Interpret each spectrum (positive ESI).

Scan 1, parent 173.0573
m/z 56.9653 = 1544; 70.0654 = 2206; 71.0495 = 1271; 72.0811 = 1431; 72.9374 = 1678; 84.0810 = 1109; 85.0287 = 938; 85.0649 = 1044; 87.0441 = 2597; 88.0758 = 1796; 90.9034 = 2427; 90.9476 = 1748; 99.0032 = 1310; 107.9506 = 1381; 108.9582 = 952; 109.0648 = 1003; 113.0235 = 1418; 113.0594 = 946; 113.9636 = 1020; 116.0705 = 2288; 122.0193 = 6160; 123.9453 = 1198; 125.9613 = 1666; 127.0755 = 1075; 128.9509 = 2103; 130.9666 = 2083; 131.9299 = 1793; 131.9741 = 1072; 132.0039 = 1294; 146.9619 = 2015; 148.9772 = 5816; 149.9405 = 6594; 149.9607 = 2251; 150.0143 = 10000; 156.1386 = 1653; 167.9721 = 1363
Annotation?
By mass alone: 113.0235 C5H5O3+, 109.0648 C7H9O+, 87.0441 C4H7O2+, 85.0649 C5H9O+, 85.0287 C4H5O2+, 84.0810 C5H10N+, 71.0495 C4H7O+, 70.0654 C4H8N+. Often a marker: 70.0654 (proline immonium); isomers are possible. Observed at 35 s.

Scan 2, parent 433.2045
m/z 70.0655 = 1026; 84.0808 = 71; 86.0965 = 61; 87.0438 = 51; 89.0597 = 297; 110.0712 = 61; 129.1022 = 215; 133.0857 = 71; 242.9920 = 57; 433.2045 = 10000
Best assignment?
By mass alone: 133.0857 C6H13O3+, 129.1022 C6H13N2O+, 110.0712 C5H8N3+, 89.0597 C4H9O2+, 87.0438 C4H7O2+, 86.0965 C5H12N+, 84.0808 C5H10N+, 70.0655 C4H8N+. Often a marker: 89.0597 (polyethylene glycol unit), 70.0655 (proline immonium); isomers are possible. Candidate ion formulas, none certain: C16H29N6O8+ (93% of fragment height). Observed at 143 s.

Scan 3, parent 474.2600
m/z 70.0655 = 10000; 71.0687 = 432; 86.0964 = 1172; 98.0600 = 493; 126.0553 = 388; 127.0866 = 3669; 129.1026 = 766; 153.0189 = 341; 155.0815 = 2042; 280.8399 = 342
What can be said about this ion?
By mass alone: 155.0815 C7H11N2O2+, 129.1026 C6H13N2O+, 127.0866 C6H11N2O+, 86.0964 C5H12N+, 70.0655 C4H8N+. Often a marker: 70.0655 (proline immonium); isomers are possible. Candidate ion formulas, none certain: C25H36N3O6+ (89% of fragment height). Observed at 49 s.

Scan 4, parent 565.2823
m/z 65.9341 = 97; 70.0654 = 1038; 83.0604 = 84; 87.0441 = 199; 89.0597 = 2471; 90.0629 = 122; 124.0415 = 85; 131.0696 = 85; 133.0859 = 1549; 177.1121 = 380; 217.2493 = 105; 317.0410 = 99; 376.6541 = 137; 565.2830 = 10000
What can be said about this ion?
By mass alone: 133.0859 C6H13O3+, 89.0597 C4H9O2+, 87.0441 C4H7O2+, 70.0654 C4H8N+. Often a marker: 133.0859 (polyethylene glycol unit), 89.0597 (polyethylene glycol unit), 70.0654 (proline immonium); isomers are possible. Observed at 170 s.

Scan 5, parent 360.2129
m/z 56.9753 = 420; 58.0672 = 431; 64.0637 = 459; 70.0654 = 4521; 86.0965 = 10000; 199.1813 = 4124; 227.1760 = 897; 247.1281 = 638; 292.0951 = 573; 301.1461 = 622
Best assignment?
C16H30N3O6+; most likely C16H29N3O6 as [M+H]+. No structure assigned. Observed at 84 s.
Peak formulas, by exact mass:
70.0654 C4H8N+
86.0965 C5H12N+
199.1813 C11H23N2O+ loss of C5H7NO5
227.1760 C12H23N2O2+ loss of C4H7NO4
247.1281 C10H19N2O5+ loss of C6H11NO
Chance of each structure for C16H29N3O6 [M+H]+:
Ile-Ile-Asp, CCC(C)C(N)C(=O)NC(C(=O)NC(CC(=O)O)C(=O)O)C(C)CC: 11%
Ile-Leu-Asp, CCC(C)C(N)C(=O)NC(CC(C)C)C(=O)NC(CC(=O)O)C(=O)O: 9%
Leu-Ile-Asp, CCC(C)C(NC(=O)C(N)CC(C)C)C(=O)NC(CC(=O)O)C(=O)O: 8%
Leu-Leu-Asp, CC(C)CC(N)C(=O)NC(CC(C)C)C(=O)NC(CC(=O)O)C(=O)O: 6%
none of these: 66%

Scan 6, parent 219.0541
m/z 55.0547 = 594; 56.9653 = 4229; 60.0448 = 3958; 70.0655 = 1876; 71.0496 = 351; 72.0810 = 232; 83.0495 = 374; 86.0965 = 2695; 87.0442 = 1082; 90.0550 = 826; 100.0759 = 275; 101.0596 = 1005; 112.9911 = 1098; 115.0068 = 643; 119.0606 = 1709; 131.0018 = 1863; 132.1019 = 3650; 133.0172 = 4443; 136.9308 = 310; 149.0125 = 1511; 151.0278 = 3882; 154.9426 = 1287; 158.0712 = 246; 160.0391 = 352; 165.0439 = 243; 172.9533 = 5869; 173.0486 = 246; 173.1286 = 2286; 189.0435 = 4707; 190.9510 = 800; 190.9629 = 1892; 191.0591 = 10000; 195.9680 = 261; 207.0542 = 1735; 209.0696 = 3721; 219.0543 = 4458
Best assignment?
Likely calcium adduct ion: CaC7H15O5+. Observed at 36 s.

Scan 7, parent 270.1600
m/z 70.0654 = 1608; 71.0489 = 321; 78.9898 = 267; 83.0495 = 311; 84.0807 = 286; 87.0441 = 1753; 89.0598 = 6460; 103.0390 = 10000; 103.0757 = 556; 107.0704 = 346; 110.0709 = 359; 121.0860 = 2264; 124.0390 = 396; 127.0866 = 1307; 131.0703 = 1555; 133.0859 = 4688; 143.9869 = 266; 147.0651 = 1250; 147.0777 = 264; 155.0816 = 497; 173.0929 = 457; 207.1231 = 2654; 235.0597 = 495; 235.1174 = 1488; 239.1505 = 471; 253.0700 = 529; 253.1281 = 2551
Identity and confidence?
By mass alone: 103.0757 C5H11O2+, 70.0654 C4H8N+. Often a marker: 70.0654 (proline immonium); isomers are possible. Observed at 46 s.

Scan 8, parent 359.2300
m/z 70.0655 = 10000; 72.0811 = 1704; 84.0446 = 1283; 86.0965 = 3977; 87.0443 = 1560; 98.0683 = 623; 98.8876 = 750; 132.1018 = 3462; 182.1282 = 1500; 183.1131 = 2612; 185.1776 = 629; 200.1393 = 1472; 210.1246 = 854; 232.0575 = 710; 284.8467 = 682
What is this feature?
By mass alone: 132.1018 C6H14NO2+, 87.0443 C4H7O2+, 86.0965 C5H12N+, 84.0446 C4H6NO+, 72.0811 C4H10N+, 70.0655 C4H8N+. Often a marker: 86.0965 (leucine or isoleucine immonium), 70.0655 (proline immonium); isomers are possible. Observed at 104 s.

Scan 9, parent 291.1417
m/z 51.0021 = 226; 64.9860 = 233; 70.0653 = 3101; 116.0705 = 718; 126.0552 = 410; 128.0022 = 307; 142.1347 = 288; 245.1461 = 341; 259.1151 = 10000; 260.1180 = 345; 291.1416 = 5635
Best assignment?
Mass differences fit CH4O to 259.1151. By mass alone: 116.0705 C5H10NO2+, 70.0653 C4H8N+. Often a marker: 70.0653 (proline immonium); isomers are possible. Observed at 63 s.

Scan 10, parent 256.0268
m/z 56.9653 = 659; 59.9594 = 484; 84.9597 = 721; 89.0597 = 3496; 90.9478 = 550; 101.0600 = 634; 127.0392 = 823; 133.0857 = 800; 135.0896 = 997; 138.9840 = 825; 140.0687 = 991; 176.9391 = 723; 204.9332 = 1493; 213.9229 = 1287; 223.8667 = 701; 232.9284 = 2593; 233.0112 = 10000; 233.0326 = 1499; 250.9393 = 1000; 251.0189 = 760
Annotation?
By mass alone: 127.0392 C6H7O3+. Observed at 97 s.

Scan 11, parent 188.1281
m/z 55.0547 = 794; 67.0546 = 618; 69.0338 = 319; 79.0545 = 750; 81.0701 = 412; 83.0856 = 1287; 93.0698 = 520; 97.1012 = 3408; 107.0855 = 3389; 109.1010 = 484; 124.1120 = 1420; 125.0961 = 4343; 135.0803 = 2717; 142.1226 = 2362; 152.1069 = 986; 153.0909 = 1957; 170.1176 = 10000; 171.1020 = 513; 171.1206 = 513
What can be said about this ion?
Tentatively 9-amino-9-oxononanoic acid, NC(=O)CCCCCCCC(=O)O (C9H17NO3, [M+H]+). Likely class: Fatty Acyls. Observed at 152 s.
Peak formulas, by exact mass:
55.0547 C4H7+ loss of C5H11NO3
67.0546 C5H7+ loss of C4H11NO3
79.0545 C6H7+ loss of C3H11NO3
81.0701 C6H9+ loss of C3H9NO3
83.0856 C6H11+ loss of C3H7NO3
93.0698 C7H9+ loss of C2H9NO3
97.1012 C7H13+ loss of C2H5NO3
107.0855 C8H11+ loss of CH7NO3
109.1010 C8H13+ loss of CH5NO3
124.1120 C8H14N+ loss of CH2O2 + H2O
125.0961 C8H13O+ loss of CH5NO2
135.0803 C9H11O+ loss of 2 H2O + NH3
142.1226 C8H16NO+ loss of CH2O2
152.1069 C9H14NO+ loss of 2 H2O
153.0909 C9H13O2+ loss of H2O + NH3
170.1176 C9H16NO2+ loss of H2O
171.1020 C9H15O3+ loss of NH3
Chance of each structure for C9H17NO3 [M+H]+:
9-amino-9-oxononanoic acid, NC(=O)CCCCCCCC(=O)O: 53%
8-amino-7-oxononanoic acid, CC(N)C(=O)CCCCCC(=O)O: 7%
8-amino-2-methyl-8-oxooctanoic acid, CC(CCCCCC(N)=O)C(=O)O: 5%
none of these: 35%

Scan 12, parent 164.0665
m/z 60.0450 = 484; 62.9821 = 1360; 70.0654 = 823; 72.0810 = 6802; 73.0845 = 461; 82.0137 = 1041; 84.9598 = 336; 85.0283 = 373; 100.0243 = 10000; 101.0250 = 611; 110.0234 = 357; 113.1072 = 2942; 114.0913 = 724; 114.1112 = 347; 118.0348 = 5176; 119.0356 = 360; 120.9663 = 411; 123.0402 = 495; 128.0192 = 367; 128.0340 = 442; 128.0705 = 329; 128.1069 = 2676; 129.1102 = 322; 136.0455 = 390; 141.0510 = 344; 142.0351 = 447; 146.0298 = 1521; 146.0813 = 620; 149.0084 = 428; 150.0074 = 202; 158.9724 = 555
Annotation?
By mass alone: 72.0810 C4H10N+. Observed at 14 s.

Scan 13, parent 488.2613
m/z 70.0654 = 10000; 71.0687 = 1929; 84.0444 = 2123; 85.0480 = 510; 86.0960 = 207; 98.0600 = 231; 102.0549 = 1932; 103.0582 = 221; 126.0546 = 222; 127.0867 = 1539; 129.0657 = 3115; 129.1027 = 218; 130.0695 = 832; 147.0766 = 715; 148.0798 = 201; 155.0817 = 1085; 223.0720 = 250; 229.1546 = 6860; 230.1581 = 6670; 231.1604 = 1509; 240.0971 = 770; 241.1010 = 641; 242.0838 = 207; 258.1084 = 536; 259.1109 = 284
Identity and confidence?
By mass alone: 155.0817 C7H11N2O2+, 147.0766 C5H11N2O3+, 129.0657 C5H9N2O2+, 127.0867 C6H11N2O+, 102.0549 C4H8NO2+, 84.0444 C4H6NO+, 70.0654 C4H8N+. Often a marker: 84.0444 (glutamate or glutamine fragment), 70.0654 (proline immonium); isomers are possible. Observed at 84 s.

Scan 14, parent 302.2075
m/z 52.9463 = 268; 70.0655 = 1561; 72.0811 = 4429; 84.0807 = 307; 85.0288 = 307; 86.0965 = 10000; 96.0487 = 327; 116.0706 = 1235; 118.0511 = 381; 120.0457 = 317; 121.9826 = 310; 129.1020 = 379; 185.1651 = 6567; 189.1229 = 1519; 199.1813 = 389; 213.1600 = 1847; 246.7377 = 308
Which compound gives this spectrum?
[M+H]+ of C14H27N3O4; a weak lead is Ile-Val-Ala, CCC(C)C(N)C(=O)NC(C(=O)NC(C)C(=O)O)C(C)C or something close to it. Observed at 51 s.
Peak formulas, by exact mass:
70.0655 C4H8N+
72.0811 C4H10N+
86.0965 C5H12N+
116.0706 C5H10NO2+ loss of C9H18N2O2
185.1651 C10H21N2O+ loss of C4H7NO3
189.1229 C8H17N2O3+ loss of C6H11NO
213.1600 C11H21N2O2+ loss of C3H7NO2
Chance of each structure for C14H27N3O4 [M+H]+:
Ile-Val-Ala, CCC(C)C(N)C(=O)NC(C(=O)NC(C)C(=O)O)C(C)C: 24%
Val-Ile-Ala, CCC(C)C(NC(=O)C(N)C(C)C)C(=O)NC(C)C(=O)O: 4%
Leu-Val-Ala, CC(C)CC(N)C(=O)NC(C(=O)NC(C)C(=O)O)C(C)C: 3%
none of these: 69%

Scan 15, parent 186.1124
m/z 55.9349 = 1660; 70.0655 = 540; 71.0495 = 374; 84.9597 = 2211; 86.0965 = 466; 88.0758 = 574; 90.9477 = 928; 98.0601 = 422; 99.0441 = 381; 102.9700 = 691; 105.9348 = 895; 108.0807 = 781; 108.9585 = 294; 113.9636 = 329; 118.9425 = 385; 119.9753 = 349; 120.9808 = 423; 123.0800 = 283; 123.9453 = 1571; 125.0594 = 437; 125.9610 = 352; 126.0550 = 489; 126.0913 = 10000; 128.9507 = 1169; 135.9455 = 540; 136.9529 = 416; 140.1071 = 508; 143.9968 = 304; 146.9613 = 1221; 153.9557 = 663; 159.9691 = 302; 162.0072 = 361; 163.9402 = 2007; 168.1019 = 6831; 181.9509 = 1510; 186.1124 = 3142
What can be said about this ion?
C9H16NO3+; most likely C9H15NO3 as [M+H]+. No structure assigned. Observed at 116 s.
Peak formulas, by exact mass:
70.0655 C4H8N+ loss of C5H8O3
86.0965 C5H12N+ loss of C4H4O3
88.0758 C4H10NO+ loss of C5H6O2
98.0601 C5H8NO+ loss of C4H8O2
108.0807 C7H10N+ loss of C2H6O3
125.0594 C7H9O2+ loss of C2H7NO
126.0550 C6H8NO2+ loss of C3H8O
126.0913 C7H12NO+ loss of C2H4O2
140.1071 C8H14NO+ loss of CH2O2
168.1019 C9H14NO2+ loss of H2O
186.1124 C9H16NO3+ precursor

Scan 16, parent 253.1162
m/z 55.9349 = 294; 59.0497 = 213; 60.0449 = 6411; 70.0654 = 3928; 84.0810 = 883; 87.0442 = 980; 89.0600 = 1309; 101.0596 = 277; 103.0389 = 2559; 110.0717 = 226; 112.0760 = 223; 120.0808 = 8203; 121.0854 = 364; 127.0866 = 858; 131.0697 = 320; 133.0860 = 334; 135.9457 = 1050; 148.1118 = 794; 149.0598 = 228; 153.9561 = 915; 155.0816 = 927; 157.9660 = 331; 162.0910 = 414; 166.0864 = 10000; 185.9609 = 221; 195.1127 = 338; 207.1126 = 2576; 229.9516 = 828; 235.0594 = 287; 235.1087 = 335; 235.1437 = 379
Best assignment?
By mass alone: 155.0816 C7H11N2O2+, 148.1118 C10H14N+, 127.0866 C6H11N2O+, 103.0389 C4H7O3+, 89.0600 C4H9O2+, 87.0442 C4H7O2+, 84.0810 C5H10N+, 70.0654 C4H8N+, 60.0449 C2H6NO+. Often a marker: 70.0654 (proline immonium); isomers are possible. Observed at 42 s.

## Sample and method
Source: Homo sapiens
Acquired on: Q Exactive
Preparation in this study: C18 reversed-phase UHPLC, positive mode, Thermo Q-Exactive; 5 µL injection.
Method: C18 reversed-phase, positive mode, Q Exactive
Time: 19:00
Data set: SEED - - part 1 Jan 2018
Keywords: SEED, Human
Repository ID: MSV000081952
